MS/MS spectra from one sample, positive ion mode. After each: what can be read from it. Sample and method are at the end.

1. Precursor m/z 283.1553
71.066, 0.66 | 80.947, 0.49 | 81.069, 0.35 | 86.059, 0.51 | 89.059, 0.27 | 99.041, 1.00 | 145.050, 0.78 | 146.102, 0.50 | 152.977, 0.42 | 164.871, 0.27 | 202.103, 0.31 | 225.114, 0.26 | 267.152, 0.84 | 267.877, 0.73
Unassigned. Observed at 606 s.

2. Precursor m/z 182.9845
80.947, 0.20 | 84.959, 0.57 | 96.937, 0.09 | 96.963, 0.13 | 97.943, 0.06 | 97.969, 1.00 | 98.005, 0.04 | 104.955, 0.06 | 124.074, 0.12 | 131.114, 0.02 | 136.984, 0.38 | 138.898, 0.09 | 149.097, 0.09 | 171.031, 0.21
Likely inorganic or metal-containing ion. Confidence 0.65. Observed at 611 s.

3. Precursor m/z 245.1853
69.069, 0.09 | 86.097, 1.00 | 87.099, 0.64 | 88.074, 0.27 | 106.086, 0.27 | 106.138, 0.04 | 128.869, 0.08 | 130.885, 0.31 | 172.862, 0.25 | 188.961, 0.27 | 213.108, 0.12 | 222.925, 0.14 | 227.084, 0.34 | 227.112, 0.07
Ion C12H25N2O3+, likely [M+H]+ of C12H24N2O3; structure open. Much of the strong signal is not assigned to this ion. Observed at 614 s.

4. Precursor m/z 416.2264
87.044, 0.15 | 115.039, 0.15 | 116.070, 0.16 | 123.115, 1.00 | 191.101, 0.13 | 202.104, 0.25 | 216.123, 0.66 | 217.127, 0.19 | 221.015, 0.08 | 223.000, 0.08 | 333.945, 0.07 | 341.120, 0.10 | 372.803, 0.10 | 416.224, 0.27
Composition C20H34NO8+; not identified further. A better scan would help confirm this. Observed at 617 s.

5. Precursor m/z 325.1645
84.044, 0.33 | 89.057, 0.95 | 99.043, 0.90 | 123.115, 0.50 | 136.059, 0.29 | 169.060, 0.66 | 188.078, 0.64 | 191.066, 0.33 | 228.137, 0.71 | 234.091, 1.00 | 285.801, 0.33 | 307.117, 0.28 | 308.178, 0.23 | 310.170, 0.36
Not annotated. Observed at 617 s.

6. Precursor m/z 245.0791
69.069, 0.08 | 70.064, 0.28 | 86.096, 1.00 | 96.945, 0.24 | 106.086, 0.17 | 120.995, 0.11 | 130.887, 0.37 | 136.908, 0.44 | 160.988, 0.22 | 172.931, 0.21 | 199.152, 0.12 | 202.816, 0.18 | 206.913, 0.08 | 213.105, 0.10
Unassigned. Observed at 617 s.

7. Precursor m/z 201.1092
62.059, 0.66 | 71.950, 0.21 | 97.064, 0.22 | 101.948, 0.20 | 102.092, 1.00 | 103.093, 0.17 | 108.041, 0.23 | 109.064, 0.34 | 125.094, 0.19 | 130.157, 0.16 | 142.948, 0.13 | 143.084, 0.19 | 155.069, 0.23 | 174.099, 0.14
Mass differences fit HCN to 174.099. Observed at 622 s.

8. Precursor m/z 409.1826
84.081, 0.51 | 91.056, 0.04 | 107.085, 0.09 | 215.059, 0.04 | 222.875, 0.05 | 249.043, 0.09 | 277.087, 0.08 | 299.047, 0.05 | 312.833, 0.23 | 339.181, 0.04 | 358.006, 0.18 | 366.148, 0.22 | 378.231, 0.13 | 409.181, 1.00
No annotation. Observed at 622 s.

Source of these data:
Source: Homo sapiens
MS platform: 6540 Q-TOF LC/MS
Study design: Human MAIT cells from healthy donors were stimulated for 16 h with cytokines (IL-12/IL-18), anti-CD3/CD28 antibodies or both, and compared with unstimulated cells. The study asks how TCR-dependent and TCR-independent stimulation change the intracellular metabolome.
Material: MAIT cells (CD161+ TCR Va7.2+), intracellular extract
Treatment: IL-12/IL-18 cytokines
Time: 16 h
Dataset: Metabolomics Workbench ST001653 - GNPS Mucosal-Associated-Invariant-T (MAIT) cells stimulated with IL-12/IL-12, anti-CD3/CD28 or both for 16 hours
